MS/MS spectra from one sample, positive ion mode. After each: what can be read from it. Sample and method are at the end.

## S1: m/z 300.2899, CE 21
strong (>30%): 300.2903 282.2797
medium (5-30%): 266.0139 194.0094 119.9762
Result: Likely formula C18H37NO2 ([M+H]+, ion C18H38NO2+). Confidence 0.78. Observed at 3.8 min.
Annotated peaks: 300.2903: C18H38NO2+ (precursor); 282.2797: C18H36NO+ (H2O lost)

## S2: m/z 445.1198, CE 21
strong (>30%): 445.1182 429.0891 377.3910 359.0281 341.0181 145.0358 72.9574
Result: Reads as siloxane background ion. This scan alone may not settle the call. Confidence 0.93. Observed at 3.8 min.

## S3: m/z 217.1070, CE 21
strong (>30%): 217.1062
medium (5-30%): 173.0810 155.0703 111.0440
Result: Tentative composition C10H17O5+. This scan alone may not settle the call. Confidence 0.82. Observed at 3.8 min.
Structure candidates for C10H16O5 [M+H]+, most likely first: Lactone G (AA-DEG), O=C1CCCCC(=O)OCCOCCO1: 0.10; other: 0.90
Annotated peaks: 217.1062: C10H17O5+ (precursor); 173.0810: C8H13O4+ (C2H4O lost); 155.0703: C8H11O3+ (C2H6O2 lost); 111.0440: C6H7O2+ (C4H10O3 lost)

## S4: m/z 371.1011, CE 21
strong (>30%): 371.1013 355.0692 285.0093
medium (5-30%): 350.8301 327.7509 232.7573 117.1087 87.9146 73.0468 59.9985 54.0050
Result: Reads as siloxane background ion. This scan alone may not settle the call. Confidence 0.93. Observed at 3.8 min.

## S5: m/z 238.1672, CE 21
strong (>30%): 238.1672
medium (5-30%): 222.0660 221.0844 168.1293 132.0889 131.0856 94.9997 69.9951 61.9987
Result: Ion formula C18H21+; adduct and structure open. The selected precursor is its M+1 isotope peak. Observed at 3.9 min.

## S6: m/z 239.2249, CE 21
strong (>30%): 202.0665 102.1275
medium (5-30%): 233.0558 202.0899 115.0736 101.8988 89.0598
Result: Not annotated. Observed at 3.9 min.

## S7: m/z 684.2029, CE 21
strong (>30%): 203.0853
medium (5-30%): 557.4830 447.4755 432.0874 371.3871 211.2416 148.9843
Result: Reads as siloxane background ion. This scan alone may not settle the call. Confidence 0.93. Observed at 3.9 min.

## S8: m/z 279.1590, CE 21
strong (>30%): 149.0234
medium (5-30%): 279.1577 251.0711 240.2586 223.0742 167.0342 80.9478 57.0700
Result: [M+H]+ of C16H22O4; best candidate, uncertain: MEHP, CCCCC(CC)COC(=O)c1ccccc1C(=O)O. Class: Benzene and substituted derivatives. Confidence 0.64. Observed at 3.9 min.
Structure candidates for C16H22O4 [M+H]+, most likely first: MEHP, CCCCC(CC)COC(=O)c1ccccc1C(=O)O: 0.64; Octyl hydrogen phthalate, CCCCCCCCOC(=O)c1ccccc1C(=O)O: 0.04; other: 0.32
Annotated peaks: 279.1577: C16H23O4+ (precursor); 167.0342: C8H7O4+ (C8H16 lost); 149.0234: C8H5O3+ (C8H18O lost); 57.0700: C4H9+

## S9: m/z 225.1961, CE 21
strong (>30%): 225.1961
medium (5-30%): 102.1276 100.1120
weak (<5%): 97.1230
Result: Likely formula C13H24N2O ([M+H]+, ion C13H25N2O+). Confidence 0.78. Observed at 3.9 min.
Structure candidates for C13H24N2O [M+H]+, most likely first: Dicyclohexylurea, O=C(NC1CCCCC1)NC1CCCCC1: 0.41; other: 0.59
Annotated peaks: 225.1961: C13H25N2O+ (precursor); 102.1276: C6H16N+ (C7H9NO lost); 100.1120: C6H14N+ (C7H11NO lost)

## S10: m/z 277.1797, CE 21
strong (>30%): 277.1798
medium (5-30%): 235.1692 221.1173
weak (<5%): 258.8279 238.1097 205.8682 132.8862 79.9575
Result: Tentative composition C17H25O3+. Observed at 3.9 min.

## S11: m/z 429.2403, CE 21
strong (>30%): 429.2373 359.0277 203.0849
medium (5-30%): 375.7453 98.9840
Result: Reads as siloxane background ion. This scan alone may not settle the call. Confidence 0.93. Observed at 3.9 min.

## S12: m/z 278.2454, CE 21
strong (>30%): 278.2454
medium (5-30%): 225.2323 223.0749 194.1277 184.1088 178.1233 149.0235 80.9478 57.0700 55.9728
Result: Ion formula C16H33NNaO+; adduct and structure open. This ion alone may not settle the call. Observed at 3.9 min.

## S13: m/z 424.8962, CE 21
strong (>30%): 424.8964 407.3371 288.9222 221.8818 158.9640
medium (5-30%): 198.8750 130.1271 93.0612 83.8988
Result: Reads as inorganic or metal-containing ion. Confidence 0.65. Observed at 3.9 min.

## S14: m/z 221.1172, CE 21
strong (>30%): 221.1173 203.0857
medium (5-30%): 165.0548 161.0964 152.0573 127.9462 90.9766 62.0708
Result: Tentative composition C13H17O3+. Possibly formed in the source. Observed at 3.9 min.

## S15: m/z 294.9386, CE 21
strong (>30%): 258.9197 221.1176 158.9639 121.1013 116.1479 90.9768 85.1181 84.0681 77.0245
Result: Reads as inorganic or metal-containing ion. This scan alone may not settle the call. Confidence 0.78. Observed at 3.9 min.

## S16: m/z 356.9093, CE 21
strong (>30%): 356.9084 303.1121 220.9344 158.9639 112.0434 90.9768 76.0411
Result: Reads as inorganic or metal-containing ion. Confidence 0.80. The spectrum may be mixed. Observed at 3.9 min.

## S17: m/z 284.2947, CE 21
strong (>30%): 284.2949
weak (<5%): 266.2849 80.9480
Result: Ion formula C18H38NO+; adduct and structure open. This scan alone may not settle the call. Observed at 3.9 min.

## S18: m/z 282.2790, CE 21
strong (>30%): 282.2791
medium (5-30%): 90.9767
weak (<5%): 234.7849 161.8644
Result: Tentative composition C18H36NO+. Observed at 3.9 min.

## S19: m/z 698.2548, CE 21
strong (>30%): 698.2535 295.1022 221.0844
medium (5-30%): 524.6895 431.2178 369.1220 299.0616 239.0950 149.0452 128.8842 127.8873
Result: Reads as siloxane background ion. This scan alone may not settle the call. Confidence 0.93. Observed at 3.9 min.

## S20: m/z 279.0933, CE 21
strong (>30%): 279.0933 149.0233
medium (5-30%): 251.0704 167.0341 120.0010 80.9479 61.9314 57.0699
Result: Tentative composition C18H16OP+. The call may need more than this one scan. Much of the strong signal is not assigned to this ion. The spectrum may be mixed. Observed at 3.9 min.

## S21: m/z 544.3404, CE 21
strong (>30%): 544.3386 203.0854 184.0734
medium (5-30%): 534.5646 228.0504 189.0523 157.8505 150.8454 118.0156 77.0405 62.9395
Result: Likely formula C28H50NO7P ([M+H]+, ion C28H51NO7P+). This scan alone may not settle the call. Confidence 0.77. Observed at 3.9 min.
Annotated peaks: 544.3386: C28H51NO7P+ (precursor); 203.0854: C16H11+; 189.0523: C4H14O6P+; 184.0734: C5H15NO4P+

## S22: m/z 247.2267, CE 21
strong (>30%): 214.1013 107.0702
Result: Tentative composition C14H31O3+. This scan alone may not settle the call. Confidence 0.87. The spectrum may be mixed. Observed at 3.9 min.
Structure candidates for C14H30O3 [M+H]+, most likely first: 2-(2-decoxyethoxy)ethanol, CCCCCCCCCCOCCOCCO: 0.33; 2-[2-(7-methylnonoxy)ethoxy]ethanol, CCC(C)CCCCCCOCCOCCO: 0.07; 1-(2,2-dimethoxyethoxy)decane, CCCCCCCCCCOCC(OC)OC: 0.05; other: 0.55
Annotated peaks: 107.0702: C4H11O3+ (C10H20 lost)

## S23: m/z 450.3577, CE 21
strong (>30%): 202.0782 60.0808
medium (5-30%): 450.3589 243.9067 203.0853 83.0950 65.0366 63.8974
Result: Tentative composition C27H48NO4+. This scan alone may not settle the call. Confidence 0.87. Observed at 3.9 min.
Annotated peaks: 450.3589: C27H48NO4+ (precursor); 60.0808: C3H10N+

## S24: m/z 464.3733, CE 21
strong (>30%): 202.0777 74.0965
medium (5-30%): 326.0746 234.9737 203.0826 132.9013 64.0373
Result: Tentative composition C28H50NO4+. This scan alone may not settle the call. Observed at 3.9 min.

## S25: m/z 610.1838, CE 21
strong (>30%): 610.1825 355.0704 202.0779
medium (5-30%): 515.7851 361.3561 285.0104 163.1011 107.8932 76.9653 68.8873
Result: Reads as siloxane background ion. This scan alone may not settle the call. Confidence 0.93. Observed at 3.9 min.

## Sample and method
Organism or sample type: Homo sapiens; human cytomegalovirus
Acquired on: Thermo Orbitrap Exploris 240
Method: positive mode, reversed phase C18
Material: cultured primary fibroblast cells
Treatment: HCMV infection with vehicle (water)
Strain: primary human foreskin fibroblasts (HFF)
Time: 72 hours post infection
Sample: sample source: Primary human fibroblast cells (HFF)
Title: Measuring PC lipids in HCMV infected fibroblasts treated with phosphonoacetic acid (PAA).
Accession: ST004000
